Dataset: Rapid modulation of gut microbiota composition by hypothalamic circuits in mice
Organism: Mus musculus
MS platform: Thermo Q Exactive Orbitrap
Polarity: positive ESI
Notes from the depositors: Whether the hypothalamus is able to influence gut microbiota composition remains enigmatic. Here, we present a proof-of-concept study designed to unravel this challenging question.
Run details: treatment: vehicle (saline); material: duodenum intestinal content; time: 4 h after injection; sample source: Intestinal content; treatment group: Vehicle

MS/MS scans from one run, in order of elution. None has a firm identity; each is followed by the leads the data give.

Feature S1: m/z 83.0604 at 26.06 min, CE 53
[m/z 56.0499 (I 100) [C3H6N+ (loss of HCN)] m/z 58.8944 (I 28) m/z 75.3731 (I 31)]
Call: Likely formula C4H6N2 ([M+H]+, ion C4H7N2+). This scan alone may not settle the call.
Structure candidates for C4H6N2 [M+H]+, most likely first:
- 0.33 Fomepizole, Cc1cn[nH]c1
- 0.07 1-Methylimidazole, Cn1ccnc1
- 0.60 something else

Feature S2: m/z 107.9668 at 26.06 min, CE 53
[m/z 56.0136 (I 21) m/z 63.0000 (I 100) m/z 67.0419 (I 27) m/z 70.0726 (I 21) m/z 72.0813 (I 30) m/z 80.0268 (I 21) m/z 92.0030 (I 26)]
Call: No formula scored well. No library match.

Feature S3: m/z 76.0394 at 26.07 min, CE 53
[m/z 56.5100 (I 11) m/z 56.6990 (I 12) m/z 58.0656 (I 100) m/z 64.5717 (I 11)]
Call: Composition C2H6NO2+; not identified further. This scan alone may not settle the call. Much of the strong signal is not assigned to this ion.

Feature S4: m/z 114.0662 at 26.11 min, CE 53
[m/z 72.0445 (I 2) [C3H6NO+ (loss of CH2N2)] m/z 86.0714 (I 7) [C3H8N3+ (loss of CO)] m/z 104.0818 (I 4) m/z 114.0664 (I 100) [C4H8N3O+ precursor]]
Call: Likely Creatinine, CN1CC(=O)NC1=N (C4H7N3O, [M+H]+).
Structure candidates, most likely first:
- 0.71 Creatinine, CN1CC(=O)NC1=N as [M+H]+
- 0.05 Creatine, CN(CC(=O)O)C(=N)N as [M+H-H2O]+
- 0.24 something else

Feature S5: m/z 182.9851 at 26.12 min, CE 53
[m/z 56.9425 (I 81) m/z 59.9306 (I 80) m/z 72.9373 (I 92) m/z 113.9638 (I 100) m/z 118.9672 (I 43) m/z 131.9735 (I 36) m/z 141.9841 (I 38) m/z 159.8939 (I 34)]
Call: Likely inorganic or metal-containing ion.

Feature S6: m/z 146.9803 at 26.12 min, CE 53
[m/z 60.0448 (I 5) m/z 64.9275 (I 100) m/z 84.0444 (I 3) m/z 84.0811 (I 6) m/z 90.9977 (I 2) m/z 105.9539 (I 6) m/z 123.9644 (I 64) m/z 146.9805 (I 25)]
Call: Likely inorganic or metal-containing ion.

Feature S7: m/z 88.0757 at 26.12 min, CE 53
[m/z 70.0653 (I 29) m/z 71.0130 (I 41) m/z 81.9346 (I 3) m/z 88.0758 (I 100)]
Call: Likely formula C4H9NO ([M+H]+, ion C4H10NO+).

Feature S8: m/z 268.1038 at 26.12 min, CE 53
[m/z 92.0247 (I 2) m/z 94.0398 (I 3) m/z 119.0355 (I 15) [C5H3N4+] m/z 136.0620 (I 100) [C5H6N5+ protonated adenine] m/z 137.0460 (I 6) [C5H5N4O+] m/z 268.1029 (I 14) [C10H14N5O4+ precursor]]
Call: Likely Adenosine, Nc1ncnc2c1ncn2C1OC(CO)C(O)C1O (C10H13N5O4, [M+H]+). Class: Purine nucleosides.
Structure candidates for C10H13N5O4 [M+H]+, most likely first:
- 0.84 Adenosine, Nc1ncnc2c1ncn2C1OC(CO)C(O)C1O
- 0.16 something else
